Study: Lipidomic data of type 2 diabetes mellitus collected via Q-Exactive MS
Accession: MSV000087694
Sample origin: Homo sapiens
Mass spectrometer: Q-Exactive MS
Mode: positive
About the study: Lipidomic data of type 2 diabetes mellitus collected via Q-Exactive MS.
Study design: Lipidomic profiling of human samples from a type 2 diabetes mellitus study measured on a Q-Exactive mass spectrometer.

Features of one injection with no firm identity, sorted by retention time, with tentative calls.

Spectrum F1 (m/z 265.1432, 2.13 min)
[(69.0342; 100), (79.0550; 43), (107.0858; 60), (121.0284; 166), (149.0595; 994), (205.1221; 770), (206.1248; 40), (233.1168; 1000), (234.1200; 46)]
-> C15H21O4+; most likely C15H20O4 as [M+H]+. No structure assigned. Class: Organooxygen compounds.
Peaks: 69.0342 = C4H5O+; 79.0550 = C6H7+; 107.0858 = C8H11+; 121.0284 = C7H5O2+; 149.0595 = C9H9O2+; 205.1221 = C13H17O2+
Chance of each structure for C15H20O4 [M+H]+: methyl 6-(4-ethoxyphenyl)-6-oxohexanoate, CCOc1ccc(C(=O)CCCCC(=O)OC)cc1: 0.44; something else: 0.56

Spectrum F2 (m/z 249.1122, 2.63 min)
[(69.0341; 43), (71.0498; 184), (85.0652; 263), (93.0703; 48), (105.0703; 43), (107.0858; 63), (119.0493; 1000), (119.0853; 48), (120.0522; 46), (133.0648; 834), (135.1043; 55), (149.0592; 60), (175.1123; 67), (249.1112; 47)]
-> C14H17O4+; most likely C14H16O4 as [M+H]+. No structure assigned. Class: Benzene and substituted derivatives.
Peaks: 69.0341 = C4H5O+; 71.0498 = C4H7O+; 85.0652 = C5H9O+; 93.0703 = C7H9+; 105.0703 = C8H9+; 107.0858 = C8H11+; 119.0493 = C8H7O+; 119.0853 = C9H11+; 133.0648 = C9H9O+; 175.1123 = C12H15O+; 249.1112 = C14H17O4+ (precursor)
Chance of each structure for C14H16O4 [M+H]+: [(3R)-4,4-dimethyl-2-oxooxolan-3-yl] 4-methylbenzoate, Cc1ccc(C(=O)OC2C(=O)OCC2(C)C)cc1: 0.22; something else: 0.78

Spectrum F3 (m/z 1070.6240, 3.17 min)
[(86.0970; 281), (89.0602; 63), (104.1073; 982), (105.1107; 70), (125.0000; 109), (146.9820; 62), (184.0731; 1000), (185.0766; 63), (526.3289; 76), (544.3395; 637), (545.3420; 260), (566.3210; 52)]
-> Low-mass fragments fit 104.1073 C5H14NO+, 89.0602 C4H9O2+, 86.0970 C5H12N+. Possible markers: 104.1073 (choline). No formula scored well. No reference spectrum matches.
